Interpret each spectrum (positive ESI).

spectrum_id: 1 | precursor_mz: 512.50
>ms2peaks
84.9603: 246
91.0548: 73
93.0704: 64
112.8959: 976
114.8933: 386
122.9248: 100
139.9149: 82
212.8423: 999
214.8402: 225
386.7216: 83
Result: Likely inorganic or metal-containing ion. This scan alone may not settle the call. Elutes at 62 s.

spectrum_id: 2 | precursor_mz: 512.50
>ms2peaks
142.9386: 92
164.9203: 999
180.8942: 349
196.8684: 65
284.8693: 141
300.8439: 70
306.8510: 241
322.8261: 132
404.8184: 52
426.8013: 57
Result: Likely inorganic or metal-containing ion. Elutes at 65 s.

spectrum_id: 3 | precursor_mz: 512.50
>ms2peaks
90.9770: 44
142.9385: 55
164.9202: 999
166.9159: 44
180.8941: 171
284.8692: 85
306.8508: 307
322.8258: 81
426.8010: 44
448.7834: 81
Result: Likely inorganic or metal-containing ion. Elutes at 65 s.

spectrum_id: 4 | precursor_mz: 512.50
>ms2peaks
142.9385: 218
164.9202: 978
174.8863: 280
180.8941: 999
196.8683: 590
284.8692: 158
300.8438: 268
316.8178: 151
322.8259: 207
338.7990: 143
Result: Likely inorganic or metal-containing ion. Elutes at 64 s.

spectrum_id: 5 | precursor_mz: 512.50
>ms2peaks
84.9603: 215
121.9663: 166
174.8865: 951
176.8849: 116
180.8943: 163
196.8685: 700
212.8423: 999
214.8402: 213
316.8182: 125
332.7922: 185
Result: Likely inorganic or metal-containing ion. Elutes at 64 s.

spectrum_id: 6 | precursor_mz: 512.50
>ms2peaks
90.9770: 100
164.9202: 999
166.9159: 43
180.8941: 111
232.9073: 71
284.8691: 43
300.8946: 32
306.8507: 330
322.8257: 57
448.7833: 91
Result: Likely inorganic or metal-containing ion. Elutes at 66 s.

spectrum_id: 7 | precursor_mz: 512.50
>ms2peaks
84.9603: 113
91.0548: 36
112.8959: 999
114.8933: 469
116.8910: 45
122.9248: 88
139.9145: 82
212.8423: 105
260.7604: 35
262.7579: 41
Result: Likely inorganic or metal-containing ion. Elutes at 62 s.

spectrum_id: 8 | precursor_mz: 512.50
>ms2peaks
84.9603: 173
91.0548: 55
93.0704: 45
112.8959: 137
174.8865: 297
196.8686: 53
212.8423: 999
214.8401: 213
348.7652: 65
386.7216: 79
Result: Likely inorganic or metal-containing ion. Elutes at 63 s.

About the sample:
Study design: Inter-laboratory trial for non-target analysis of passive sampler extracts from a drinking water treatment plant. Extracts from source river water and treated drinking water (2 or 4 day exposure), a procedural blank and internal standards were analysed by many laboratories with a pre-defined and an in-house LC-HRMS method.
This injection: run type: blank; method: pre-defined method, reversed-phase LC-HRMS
Tags: Network
